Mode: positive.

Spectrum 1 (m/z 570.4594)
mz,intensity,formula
133.0856,48,C6H13O3+
270.0329,222,
299.2576,419,C18H35O3+
300.1438,78,
300.2526,107,C17H34NO3+
315.2970,52,
371.2249,431,C16H35O9+
372.2204,79,C15H34NO9+
551.4014,52,
553.4296,999,C29H61O9+ (loss of NH3)
554.4297,307,C28H60NO9+ (loss of CH4)
567.3336,85,
568.3330,74,
570.4529,514,C29H64NO9+ (precursor)
Annotation: Ion formula probably C29H64NO9+. Class: Organooxygen compounds. A better scan would help confirm this. Eluted at 1573 s.

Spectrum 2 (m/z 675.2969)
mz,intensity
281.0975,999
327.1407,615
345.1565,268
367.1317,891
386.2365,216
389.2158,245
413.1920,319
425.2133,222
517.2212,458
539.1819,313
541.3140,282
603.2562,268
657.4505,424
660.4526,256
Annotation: No confident match or formula. Eluted at 1427 s.

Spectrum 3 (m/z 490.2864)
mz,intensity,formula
105.0077,168,
110.1188,136,
122.0639,158,
283.9117,143,
285.2415,360,C17H33O3+
291.2382,605,
299.2484,245,
316.1834,158,
353.2476,161,
405.1963,500,C17H35NaO7P+ (loss of C5H11N)
447.2474,999,C20H41NaO7P+ (loss of C2H5N)
448.2356,375,
454.3259,146,
462.2389,161,
Annotation: Ion formula probably C22H46NNaO7P+. Another ion of the same compound would help confirm this. Eluted at 1409 s.

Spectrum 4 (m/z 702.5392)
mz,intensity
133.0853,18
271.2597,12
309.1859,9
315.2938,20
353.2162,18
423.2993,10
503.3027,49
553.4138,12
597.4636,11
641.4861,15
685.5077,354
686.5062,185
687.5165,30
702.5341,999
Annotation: Formula candidates: C39H77NO7P+ (score 0.14, explains 97%). Losses from the precursor: NH3 to 685.5077. Eluted at 1574 s.

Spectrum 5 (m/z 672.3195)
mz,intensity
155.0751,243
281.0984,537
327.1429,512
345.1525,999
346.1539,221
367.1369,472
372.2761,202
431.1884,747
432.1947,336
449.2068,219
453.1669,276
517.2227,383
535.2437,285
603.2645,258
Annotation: Formula candidates: C39H46NO9+ (score 0.12, explains 96%). Eluted at 1423 s.

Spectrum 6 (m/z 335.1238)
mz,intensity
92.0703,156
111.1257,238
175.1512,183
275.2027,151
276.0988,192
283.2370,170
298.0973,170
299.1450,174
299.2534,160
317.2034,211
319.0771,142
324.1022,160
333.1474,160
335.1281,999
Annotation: Losses from the precursor: HCl to 299.1450. Small ions: 92.0703 C3H10NO2+. Eluted at 1471 s.

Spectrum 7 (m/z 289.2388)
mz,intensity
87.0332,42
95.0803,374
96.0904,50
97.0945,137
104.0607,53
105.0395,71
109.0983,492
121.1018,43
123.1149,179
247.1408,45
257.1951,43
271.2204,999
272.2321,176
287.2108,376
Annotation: Ion formula probably C16H33O4+. Some main peaks are unassigned, so the spectrum may be mixed. Eluted at 1462 s.

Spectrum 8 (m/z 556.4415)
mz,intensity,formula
133.0808,62,
301.1481,94,C11H25O9+
301.2673,98,
309.1975,84,
327.1962,96,C14H31O8+
371.2274,618,C16H35O9+
407.3391,74,
417.2966,48,
451.3592,48,C24H51O7+
496.3809,48,C25H54NO8+ (loss of C3H8O)
539.4138,999,C28H59O9+ (loss of NH3)
540.4158,480,
541.4184,106,
556.4370,549,C28H62NO9+ (precursor)
Annotation: Tentatively Octaethylene glycol monododecyl ether, CCCCCCCCCCCCOCCOCCOCCOCCOCCOCCOCCOCCO or a related isomer (C28H58O9, [M+NH4]+). Class: Organooxygen compounds. Eluted at 1508 s.
Ranked candidates for C28H58O9 [M+NH4]+: 38% Octaethylene glycol monododecyl ether, CCCCCCCCCCCCOCCOCCOCCOCCOCCOCCOCCOCCO | 62% none of these

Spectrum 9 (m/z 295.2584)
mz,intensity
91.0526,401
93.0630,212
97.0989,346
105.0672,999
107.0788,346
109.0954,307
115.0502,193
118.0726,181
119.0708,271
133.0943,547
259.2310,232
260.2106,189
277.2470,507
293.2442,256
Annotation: Losses from the precursor: H2O to 277.2470. Small ions: 97.0989 C7H13+. Eluted at 1412 s.

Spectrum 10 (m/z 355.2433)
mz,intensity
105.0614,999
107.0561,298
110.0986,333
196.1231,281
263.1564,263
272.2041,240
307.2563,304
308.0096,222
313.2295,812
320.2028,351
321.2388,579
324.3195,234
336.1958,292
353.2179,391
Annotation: Losses from the precursor: H2O + NH3 to 320.2028, C2H2O to 313.2295. Eluted at 1364 s.

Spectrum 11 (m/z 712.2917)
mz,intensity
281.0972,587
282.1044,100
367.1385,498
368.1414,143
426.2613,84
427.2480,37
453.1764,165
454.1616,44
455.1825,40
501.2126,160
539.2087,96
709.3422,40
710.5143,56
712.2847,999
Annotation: Formula candidates: C44H42NO8+ (score 0.21, explains 78%). Eluted at 1369 s.

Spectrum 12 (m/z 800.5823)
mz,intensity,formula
98.9775,48,
307.2628,229,C20H35O2+
308.2632,111,
320.3223,46,
325.2670,370,
326.2730,166,
452.3365,52,C26H46NO5+
457.3404,44,C26H50O4P+
523.3366,50,C26H52O8P+
639.4101,54,
765.5740,50,
766.5421,158,C43H77NO8P+ (loss of CH6O)
784.5881,48,
800.5848,999,C44H83NO9P+ (precursor)
Annotation: A weak lead: PS 38:1, C44H84NO10P, [M+H-H2O]+. Eluted at 1609 s.

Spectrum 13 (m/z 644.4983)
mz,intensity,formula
133.0826,33,
285.2332,30,
301.1397,85,
301.2725,82,C18H37O3+
353.2211,22,
367.2171,86,
368.2056,28,
415.2502,28,C18H39O10+
459.2778,114,C20H43O11+
460.2763,27,C19H42NO11+
627.4667,557,C32H67O11+ (loss of NH3)
628.4731,139,
629.4788,46,
644.4911,999,C32H70NO11+ (precursor)
Annotation: Likely formula C32H66O11 ([M+NH4]+, ion C32H70NO11+). Eluted at 1498 s.
Ranked candidates for C32H66O11 [M+NH4]+: 29% CCCCCCCCCCCCOCCOCCOCCOCCOCCOCCOCCOCCOCCOCCO | 71% none of these

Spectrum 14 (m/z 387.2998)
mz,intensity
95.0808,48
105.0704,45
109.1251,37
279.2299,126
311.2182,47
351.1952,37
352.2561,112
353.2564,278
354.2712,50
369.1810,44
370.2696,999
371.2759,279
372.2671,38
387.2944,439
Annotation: Formula candidates: C24H39N2O2+ (score 0.71, explains 53%); C19H39N4O4+ (score 0.27, explains 70%). If right, neutral C24H38N2O2, [M+H]+. Under C24H39N2O2+: fragments: 370.2696 C24H36NO2+, 353.2564 C23H33N2O+, 279.2299 C18H31O2+, 105.0704 C8H9+. Losses from the precursor: NH3 to 370.2696. Eluted at 1417 s.

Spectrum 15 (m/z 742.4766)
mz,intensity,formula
97.0270,31,
99.0770,65,
107.0825,19,
309.2641,27,
355.2442,20,
365.3195,162,C27H41+
366.3191,32,
383.3293,999,C27H43O+
384.3307,258,
385.3321,43,
551.5016,66,
552.5234,26,
740.4297,25,
742.4839,27,
Annotation: Likely formula C39H64O12 ([M+NH4]+, ion C39H68NO12+). Class: Steroids and steroid derivatives. Eluted at 1380 s.
Ranked candidates for C39H64O12 [M+NH4]+: 24% 1-Hydroxyvitamin D3 cellobioside, C=C1C(=CC=C2CCCC3(C)C2CCC3C(C)CCCC(C)C)CC(OC2OC(CO)C(OC3OC(CO)C(O)C(O)C3O)C(O)C2O)CC1O | 76% none of these

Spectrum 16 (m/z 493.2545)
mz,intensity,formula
130.0378,91,
136.0898,38,
299.2549,999,C18H35O3+
300.2648,202,
301.2599,53,
327.2942,38,
339.2467,58,
340.2762,42,
345.2333,48,
406.2065,103,
475.2396,57,C21H41NaO8P+ (loss of H2O)
491.2634,57,
491.4028,42,
493.2556,640,C21H43NaO9P+ (precursor)
Annotation: Ion formula probably C21H43NaO9P+. Class: Glycerophospholipids. Eluted at 1520 s.

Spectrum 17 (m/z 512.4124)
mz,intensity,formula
133.0942,66,
283.1833,73,
285.2437,63,
301.1407,66,
301.2702,94,
309.1862,33,
327.2024,576,C14H31O8+
328.2057,62,
356.2938,74,
374.3026,43,
451.3710,65,
495.3858,999,C26H55O8+ (loss of NH3)
496.3922,290,
510.3149,67,
Annotation: Likely formula C26H54O8 ([M+NH4]+, ion C26H58NO8+). A better scan would help confirm this. Eluted at 1526 s.
Ranked candidates for C26H54O8 [M+NH4]+: 42% Dodecylheptaglycol, CCCCCCCCCCCCOCCOCCOCCOCCOCCOCCOCCO | 58% none of these

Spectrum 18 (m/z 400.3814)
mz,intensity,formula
95.0819,48,
98.9802,82,
127.1092,37,
271.1502,37,
285.2407,999,C17H33O3+
286.2448,207,
287.2485,45,
300.1802,40,
311.2932,862,C20H39O2+ (loss of C4H11NO)
312.2969,183,
383.2661,131,
398.2292,66,
398.3337,92,
400.3782,785,C24H50NO3+ (precursor)
Annotation: Likely formula C24H50NO3 ([M]+, ion C24H50NO3+). A better scan would help confirm this. Eluted at 1384 s.
Ranked candidates for C24H50NO3 [M]+: 41% 2-hydroxyethyl-dimethyl-(2-octadecanoyloxyethyl)azanium, CCCCCCCCCCCCCCCCCC(=O)OCC[N+](C)(C)CCO | 59% none of these

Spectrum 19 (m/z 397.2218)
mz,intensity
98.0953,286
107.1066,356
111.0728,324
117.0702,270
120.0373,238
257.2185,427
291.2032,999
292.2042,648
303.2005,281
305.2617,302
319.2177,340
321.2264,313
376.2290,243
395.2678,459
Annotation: Small ions: 98.0953 C6H12N+. Eluted at 1360 s.

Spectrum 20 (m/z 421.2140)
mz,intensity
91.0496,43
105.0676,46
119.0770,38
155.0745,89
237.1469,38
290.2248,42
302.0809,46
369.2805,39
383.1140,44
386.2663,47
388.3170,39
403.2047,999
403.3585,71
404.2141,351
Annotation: Formula candidates: C22H33N2O4S+ (score 0.12, explains 62%). Eluted at 1383 s.

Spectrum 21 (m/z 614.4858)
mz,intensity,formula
265.1689,33,
315.1581,209,
315.2863,71,C19H39O3+
325.2281,56,
327.2024,49,
371.2250,37,
415.2512,164,C18H39O10+
416.2531,53,
597.4537,995,C31H65O10+ (loss of NH3)
598.4656,283,
599.4695,69,
611.3594,33,
612.3481,35,
614.4786,999,C31H68NO10+ (precursor)
Annotation: Likely formula C31H64O10 ([M+NH4]+, ion C31H68NO10+). Class: Organooxygen compounds. A better scan would help confirm this. Eluted at 1574 s.
Ranked candidates for C31H64O10 [M+NH4]+: 29% CCCCCCCCCCCCCOCCOCCOCCOCCOCCOCCOCCOCCOCCO | 6% CC(C)CCCCCCCCCCOCCOCCOCCOCCOCCOCCOCCOCCOCCO | 5% CCCCCCCCCCC(C)COCCOCCOCCOCCOCCOCCOCCOCCOCCO | 60% none of these

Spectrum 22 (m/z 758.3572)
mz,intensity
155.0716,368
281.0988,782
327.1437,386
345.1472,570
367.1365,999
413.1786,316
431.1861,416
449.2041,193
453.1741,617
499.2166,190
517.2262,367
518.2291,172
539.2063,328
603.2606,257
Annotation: Formula candidates: C36H56NO16+ (score 0.18, explains 100%); C43H52NO11+ (score 0.11, explains 100%). Eluted at 1484 s.

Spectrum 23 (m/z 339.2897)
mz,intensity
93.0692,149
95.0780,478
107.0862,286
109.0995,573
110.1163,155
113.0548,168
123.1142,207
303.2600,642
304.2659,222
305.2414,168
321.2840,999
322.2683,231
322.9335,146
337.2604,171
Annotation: Small ions: 107.0862 C8H11+. Eluted at 1581 s.

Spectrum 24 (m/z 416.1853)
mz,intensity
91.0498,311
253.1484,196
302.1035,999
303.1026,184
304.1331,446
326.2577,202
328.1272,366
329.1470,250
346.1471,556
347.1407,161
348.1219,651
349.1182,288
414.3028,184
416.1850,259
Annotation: Formula candidates: C21H26N3O6+ (score 0.09, explains 80%). Losses from the precursor: C5H8 to 348.1219. Eluted at 1417 s.

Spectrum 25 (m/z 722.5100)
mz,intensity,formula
119.0817,8,
121.0624,13,C8H9O+
133.0853,19,C6H13O3+
291.2320,30,C19H31O2+
309.1859,12,
335.2551,16,C21H35O3+
353.2134,16,
379.2771,13,
579.3310,18,C28H51O12+
661.4488,11,
705.4781,283,C37H69O12+ (loss of NH3)
706.4796,130,
707.4790,32,
722.5022,999,C37H72NO12+ (precursor)
Annotation: Likely formula C37H68O12 ([M+NH4]+, ion C37H72NO12+). Eluted at 1510 s.
Ranked candidates for C37H68O12 [M+NH4]+: 49% CCCCCCCCCc1ccc(OCCOCCOCCOCCOCCOCCOCCOCCOCCOCCOCCO)cc1 | 5% CCCCCCC(C)(C)c1ccc(OCCOCCOCCOCCOCCOCCOCCOCCOCCOCCOCCO)cc1 | 4% CCC(C)CCC(CC)c1ccc(OCCOCCOCCOCCOCCOCCOCCOCCOCCOCCOCCO)cc1 | 42% none of these

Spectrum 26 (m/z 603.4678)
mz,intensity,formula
106.0841,125,
255.2328,35,
291.2442,999,C18H31N2O+
292.2458,168,
311.1581,162,
312.1621,90,
313.2254,819,
314.2273,86,
316.1223,37,
316.2823,398,
317.2838,26,
333.1416,21,
335.2037,20,
354.2505,134,
Annotation: Ion formula probably C36H60N4NaO2+. Eluted at 1400 s.

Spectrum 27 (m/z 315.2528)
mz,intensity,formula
95.0831,93,
107.0761,109,
109.0964,133,
113.0577,71,C6H9O2+
117.0537,132,C5H9O3+
119.0791,63,
121.1037,63,
157.0950,70,
261.2138,84,
279.2302,999,C18H31O2+ (loss of 2 H2O)
281.2751,76,
297.2387,227,C18H33O3+ (loss of H2O)
298.2424,87,
313.2341,255,
Annotation: Likely formula C18H34O4 ([M+H]+, ion C18H35O4+). Eluted at 1365 s.

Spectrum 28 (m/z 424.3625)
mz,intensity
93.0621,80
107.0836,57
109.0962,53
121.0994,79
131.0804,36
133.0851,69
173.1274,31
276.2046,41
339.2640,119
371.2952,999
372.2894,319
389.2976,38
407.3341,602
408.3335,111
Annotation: Ion formula probably C22H50NO6+. The call may need more than this one scan. Eluted at 1523 s.

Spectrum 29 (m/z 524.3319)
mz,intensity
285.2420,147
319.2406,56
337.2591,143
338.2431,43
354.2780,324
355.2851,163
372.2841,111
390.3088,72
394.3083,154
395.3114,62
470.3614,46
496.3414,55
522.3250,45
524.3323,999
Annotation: Formula candidates: C25H51NO8P+ (score 0.12, explains 85%). Eluted at 1372 s.

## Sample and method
Species: Bacteria (unidentified marine isolate)
Mass spectrometer: micrOTOF-Q II
Medium: A1 liquid medium
Method: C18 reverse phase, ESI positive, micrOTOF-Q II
Extract: ethyl acetate
Insecticidal activity class: B
Material: bacterial culture extract
Project: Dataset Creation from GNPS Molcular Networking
